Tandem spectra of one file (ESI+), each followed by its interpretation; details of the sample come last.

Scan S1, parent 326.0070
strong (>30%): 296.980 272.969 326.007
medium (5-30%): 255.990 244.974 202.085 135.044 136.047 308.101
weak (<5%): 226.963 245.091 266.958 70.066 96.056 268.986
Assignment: Ranked ion formulas (unconfirmed): C11H8N3O7S+, score 0.37. tR 102 s.

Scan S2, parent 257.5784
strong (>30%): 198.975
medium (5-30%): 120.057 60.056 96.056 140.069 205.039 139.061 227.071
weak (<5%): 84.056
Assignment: No confident match or formula. tR 103 s.

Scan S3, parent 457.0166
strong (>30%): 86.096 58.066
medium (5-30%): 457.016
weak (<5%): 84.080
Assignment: Ranked ion formulas (unconfirmed): C11H15N4O12P2+, score 0.16. Small ions: 86.096 C5H12N+, 58.066 C3H8N+. tR 103 s.

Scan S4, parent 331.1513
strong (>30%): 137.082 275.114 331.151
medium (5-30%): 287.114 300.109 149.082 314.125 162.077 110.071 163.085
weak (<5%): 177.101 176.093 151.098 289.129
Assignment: Tentative composition C15H19N6O3+. Confidence 0.76. tR 103 s.

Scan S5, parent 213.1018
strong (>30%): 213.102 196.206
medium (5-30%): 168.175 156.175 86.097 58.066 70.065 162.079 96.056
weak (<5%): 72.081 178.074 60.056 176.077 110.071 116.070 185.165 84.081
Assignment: Small ions: 86.097 C5H12N+, 72.081 C4H10N+, 70.065 C4H8N+, 58.066 C3H8N+. tR 105 s.

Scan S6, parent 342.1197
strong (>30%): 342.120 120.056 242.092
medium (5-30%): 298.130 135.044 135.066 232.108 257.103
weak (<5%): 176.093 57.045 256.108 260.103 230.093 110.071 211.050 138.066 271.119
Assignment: Tentatively CNC1=NC(=Nc2nc(Cc3ccc4c(c3)OCO4)cn2C)C(=O)O1 (C16H15N5O4, [M+H]+). Confidence 0.54. tR 106 s.
Structure candidates for C16H15N5O4 [M+H]+, most likely first: 0.54 CNC1=NC(=Nc2nc(Cc3ccc4c(c3)OCO4)cn2C)C(=O)O1; 0.11 clathridine A, CN1C(=O)N=C(Nc2nc(Cc3ccc4c(c3)OCO4)cn2C)C1=O; 0.35 not listed

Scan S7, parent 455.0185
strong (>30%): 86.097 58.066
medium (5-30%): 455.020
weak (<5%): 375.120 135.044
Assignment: Ranked ion formulas (unconfirmed): C12H17N4O9P2S+, score 0.10. Small ions: 86.097 C5H12N+, 58.066 C3H8N+. tR 106 s.

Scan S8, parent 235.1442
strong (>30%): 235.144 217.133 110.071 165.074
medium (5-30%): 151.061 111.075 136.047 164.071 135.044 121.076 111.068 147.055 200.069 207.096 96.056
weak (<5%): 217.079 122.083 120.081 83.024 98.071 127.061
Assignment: Precursor loses H2O to 217.133. Small ions: 121.076 C7H9N2+. tR 107 s.

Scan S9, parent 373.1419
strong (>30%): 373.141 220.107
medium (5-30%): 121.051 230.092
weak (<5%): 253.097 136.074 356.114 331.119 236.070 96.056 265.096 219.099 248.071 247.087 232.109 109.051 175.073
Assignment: Tentative composition C20H17N6O2+. Another ion of the same compound would help confirm this. Confidence 0.75. tR 108 s.

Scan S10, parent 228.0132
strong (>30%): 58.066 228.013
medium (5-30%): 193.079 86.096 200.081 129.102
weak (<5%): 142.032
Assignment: No annotation. tR 109 s.

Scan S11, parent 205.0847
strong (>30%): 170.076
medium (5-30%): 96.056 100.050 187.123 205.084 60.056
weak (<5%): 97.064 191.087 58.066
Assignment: Small ions: 100.050 C3H6N3O+, 96.056 C4H6N3+. tR 110 s.

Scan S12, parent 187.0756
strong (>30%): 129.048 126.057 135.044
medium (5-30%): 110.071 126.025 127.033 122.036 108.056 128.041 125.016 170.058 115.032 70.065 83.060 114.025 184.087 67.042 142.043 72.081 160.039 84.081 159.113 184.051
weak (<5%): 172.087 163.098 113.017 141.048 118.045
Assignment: Small ions: 110.071 C5H8N3+, 108.056 C5H6N3+, 84.081 C5H10N+, 83.060 C4H7N2+, 72.081 C4H10N+, 70.065 C4H8N+. tR 110 s.

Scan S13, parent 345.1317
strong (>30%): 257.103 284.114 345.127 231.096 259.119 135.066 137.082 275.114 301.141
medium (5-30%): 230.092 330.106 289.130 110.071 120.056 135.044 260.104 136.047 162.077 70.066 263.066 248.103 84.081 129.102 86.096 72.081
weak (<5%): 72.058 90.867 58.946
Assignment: Precursor loses CO2 to 301.141. Small ions: 162.077 C7H8N5+, 137.082 C6H9N4+, 135.066 C6H7N4+, 129.102 C6H13N2O+, 120.056 C6H6N3+, 110.071 C5H8N3+, 84.081 C5H10N+, 70.066 C4H8N+. tR 111 s.

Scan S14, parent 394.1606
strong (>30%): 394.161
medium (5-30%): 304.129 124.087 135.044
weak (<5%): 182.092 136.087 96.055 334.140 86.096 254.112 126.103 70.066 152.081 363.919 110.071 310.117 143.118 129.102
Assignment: Ranked ion formulas (unconfirmed): C18H24N3O7+, score 0.79. If right, neutral C18H23N3O7, [M+H]+. Small ions: 136.087 C7H10N3+, 129.102 C6H13N2O+, 126.103 C6H12N3+, 124.087 C6H10N3+, 110.071 C5H8N3+, 96.055 C4H6N3+, 86.096 C5H12N+, 70.066 C4H8N+. tR 112 s.

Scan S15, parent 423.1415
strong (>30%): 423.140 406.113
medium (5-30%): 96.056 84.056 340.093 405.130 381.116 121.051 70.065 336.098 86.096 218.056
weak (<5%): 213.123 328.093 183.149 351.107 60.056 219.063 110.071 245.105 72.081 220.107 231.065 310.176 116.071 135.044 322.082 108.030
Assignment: Tentative composition C20H19N6O5+. Confidence 0.51. tR 112 s.

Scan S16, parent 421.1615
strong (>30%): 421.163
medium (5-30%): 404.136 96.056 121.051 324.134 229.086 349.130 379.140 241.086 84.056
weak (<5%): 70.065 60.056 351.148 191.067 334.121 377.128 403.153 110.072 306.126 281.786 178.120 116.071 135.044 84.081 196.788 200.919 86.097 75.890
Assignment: Tentative composition C21H21N6O4+. Confidence 0.59. tR 113 s.

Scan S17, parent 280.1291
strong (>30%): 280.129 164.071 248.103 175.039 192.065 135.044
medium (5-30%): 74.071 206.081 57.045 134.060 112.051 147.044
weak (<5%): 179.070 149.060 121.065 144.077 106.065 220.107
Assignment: Likely formula C13H17N3O4 ([M+H]+, ion C13H18N3O4+). Confidence 0.75. tR 113 s.

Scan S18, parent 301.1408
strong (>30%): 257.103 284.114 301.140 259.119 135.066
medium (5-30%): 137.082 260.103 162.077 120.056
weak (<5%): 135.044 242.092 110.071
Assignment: Tentative composition C14H17N6O2+. Confidence 0.66. tR 113 s.

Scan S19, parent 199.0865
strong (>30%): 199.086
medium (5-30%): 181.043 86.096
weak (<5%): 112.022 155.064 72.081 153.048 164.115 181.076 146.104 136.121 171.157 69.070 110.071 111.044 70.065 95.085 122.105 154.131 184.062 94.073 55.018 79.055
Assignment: Precursor loses H2O to 181.076. Small ions: 95.085 C7H11+, 79.055 C6H7+, 72.081 C4H10N+, 69.070 C5H9+. tR 114 s.

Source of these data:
Source given for the study: environmental samples
Acquired on: Q Exactive
Method: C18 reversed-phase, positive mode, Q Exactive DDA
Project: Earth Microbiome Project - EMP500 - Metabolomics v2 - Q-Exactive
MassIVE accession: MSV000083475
